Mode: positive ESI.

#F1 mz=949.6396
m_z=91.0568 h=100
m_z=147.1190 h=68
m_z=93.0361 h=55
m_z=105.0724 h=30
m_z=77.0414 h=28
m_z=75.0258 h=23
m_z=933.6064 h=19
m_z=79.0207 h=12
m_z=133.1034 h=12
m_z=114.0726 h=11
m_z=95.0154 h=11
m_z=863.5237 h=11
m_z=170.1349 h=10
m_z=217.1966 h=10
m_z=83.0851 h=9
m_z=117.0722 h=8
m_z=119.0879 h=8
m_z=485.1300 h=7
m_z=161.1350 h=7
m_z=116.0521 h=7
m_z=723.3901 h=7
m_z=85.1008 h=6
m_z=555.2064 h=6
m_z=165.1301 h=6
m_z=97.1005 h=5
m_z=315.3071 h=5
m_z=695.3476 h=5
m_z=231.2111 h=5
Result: By mass alone: 97.1005 C7H13+, 85.1008 C6H13+, 83.0851 C6H11+. RT = 373 s

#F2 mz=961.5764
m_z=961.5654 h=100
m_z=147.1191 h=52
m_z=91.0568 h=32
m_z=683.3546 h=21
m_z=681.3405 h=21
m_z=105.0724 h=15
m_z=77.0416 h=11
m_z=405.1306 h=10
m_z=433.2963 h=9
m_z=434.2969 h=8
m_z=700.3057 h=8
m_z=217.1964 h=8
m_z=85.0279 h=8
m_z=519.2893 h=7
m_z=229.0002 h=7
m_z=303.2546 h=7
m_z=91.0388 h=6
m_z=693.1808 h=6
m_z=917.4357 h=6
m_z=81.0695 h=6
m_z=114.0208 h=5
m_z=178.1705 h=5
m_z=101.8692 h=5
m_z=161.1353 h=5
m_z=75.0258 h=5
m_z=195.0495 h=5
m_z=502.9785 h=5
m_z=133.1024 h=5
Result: By mass alone: 91.0388 C3H7O3+, 85.0279 C4H5O2+, 81.0695 C6H9+. RT = 374 s

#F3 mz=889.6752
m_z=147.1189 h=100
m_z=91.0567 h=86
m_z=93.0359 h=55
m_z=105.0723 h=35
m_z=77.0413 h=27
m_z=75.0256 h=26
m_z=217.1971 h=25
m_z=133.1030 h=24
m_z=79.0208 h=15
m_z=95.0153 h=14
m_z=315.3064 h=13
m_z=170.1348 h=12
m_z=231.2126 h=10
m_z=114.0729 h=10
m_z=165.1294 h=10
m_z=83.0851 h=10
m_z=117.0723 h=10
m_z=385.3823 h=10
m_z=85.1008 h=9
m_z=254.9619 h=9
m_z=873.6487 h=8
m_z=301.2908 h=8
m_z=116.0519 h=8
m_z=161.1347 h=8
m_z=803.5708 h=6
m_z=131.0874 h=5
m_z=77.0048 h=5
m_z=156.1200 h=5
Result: By mass alone: 85.1008 C6H13+, 83.0851 C6H11+. RT = 374 s

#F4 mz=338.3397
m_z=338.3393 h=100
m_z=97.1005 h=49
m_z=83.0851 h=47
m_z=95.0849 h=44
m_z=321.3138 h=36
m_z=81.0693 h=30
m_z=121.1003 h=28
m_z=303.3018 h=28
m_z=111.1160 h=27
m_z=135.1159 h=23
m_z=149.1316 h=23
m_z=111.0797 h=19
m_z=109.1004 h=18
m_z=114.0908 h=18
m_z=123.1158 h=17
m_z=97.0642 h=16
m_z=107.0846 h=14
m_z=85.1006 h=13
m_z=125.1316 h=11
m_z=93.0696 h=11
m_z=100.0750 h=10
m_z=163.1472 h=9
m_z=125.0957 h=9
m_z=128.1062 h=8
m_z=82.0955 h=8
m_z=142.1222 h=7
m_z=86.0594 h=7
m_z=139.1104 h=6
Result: Losses from the precursor: NH3 to 321.3138, H2O + NH3 to 303.3018. Ion C22H44NO+, likely [M+H]+ of C22H43NO; structure open. Estimated probability 0.97. RT = 375 s

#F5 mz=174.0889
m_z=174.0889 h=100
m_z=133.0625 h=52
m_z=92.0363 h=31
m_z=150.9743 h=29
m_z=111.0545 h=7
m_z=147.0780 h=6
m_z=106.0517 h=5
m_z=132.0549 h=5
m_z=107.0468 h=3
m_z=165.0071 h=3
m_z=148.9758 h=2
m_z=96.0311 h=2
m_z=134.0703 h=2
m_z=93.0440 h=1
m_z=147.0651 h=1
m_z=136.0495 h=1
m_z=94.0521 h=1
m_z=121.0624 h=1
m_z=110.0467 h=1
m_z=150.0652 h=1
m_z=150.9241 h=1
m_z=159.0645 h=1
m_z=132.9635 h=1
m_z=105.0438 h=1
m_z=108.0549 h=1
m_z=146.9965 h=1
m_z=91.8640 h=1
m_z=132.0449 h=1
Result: Losses from the precursor: HCN to 147.0780. By mass alone: 132.0549 C7H6N3+. RT = 376 s

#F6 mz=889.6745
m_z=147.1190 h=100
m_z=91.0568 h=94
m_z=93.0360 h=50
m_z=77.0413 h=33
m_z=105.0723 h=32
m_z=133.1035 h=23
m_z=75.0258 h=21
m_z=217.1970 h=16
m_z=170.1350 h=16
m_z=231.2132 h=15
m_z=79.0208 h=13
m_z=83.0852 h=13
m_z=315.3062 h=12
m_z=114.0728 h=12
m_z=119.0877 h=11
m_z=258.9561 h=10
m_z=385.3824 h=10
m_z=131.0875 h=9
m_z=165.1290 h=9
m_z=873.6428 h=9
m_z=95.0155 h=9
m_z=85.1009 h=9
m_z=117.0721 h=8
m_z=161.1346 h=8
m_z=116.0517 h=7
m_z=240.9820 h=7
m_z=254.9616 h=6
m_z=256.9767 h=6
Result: By mass alone: 85.1009 C6H13+, 83.0852 C6H11+. RT = 379 s

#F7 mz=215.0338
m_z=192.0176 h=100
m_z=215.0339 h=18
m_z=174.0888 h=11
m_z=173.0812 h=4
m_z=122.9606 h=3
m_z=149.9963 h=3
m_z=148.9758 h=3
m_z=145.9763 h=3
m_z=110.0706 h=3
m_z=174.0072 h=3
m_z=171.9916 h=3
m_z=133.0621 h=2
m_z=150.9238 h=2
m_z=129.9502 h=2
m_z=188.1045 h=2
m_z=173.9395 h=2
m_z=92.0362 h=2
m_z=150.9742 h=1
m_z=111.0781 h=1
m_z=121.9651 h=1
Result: Reads as iron adduct ion (FeC6H13N3O2+). Estimated probability 0.63. RT = 379 s

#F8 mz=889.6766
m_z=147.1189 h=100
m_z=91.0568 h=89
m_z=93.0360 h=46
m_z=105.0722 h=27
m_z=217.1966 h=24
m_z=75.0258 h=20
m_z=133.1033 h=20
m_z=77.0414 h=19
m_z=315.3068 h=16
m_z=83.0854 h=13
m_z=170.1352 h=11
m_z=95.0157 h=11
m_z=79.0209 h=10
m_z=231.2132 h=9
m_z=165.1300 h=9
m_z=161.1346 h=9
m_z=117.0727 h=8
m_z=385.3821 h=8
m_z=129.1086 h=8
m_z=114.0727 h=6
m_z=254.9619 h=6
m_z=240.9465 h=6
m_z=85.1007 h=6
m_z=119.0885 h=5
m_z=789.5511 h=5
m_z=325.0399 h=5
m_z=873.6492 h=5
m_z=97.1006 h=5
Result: By mass alone: 85.1007 C6H13+, 83.0854 C6H11+. RT = 382 s

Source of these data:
Sample origin: Cucumis melo
Mass spectrometer: Q Exactive
Material: seed radicle
Treatment: fengycin
Study: Bacterized roots 3 (missing samples)
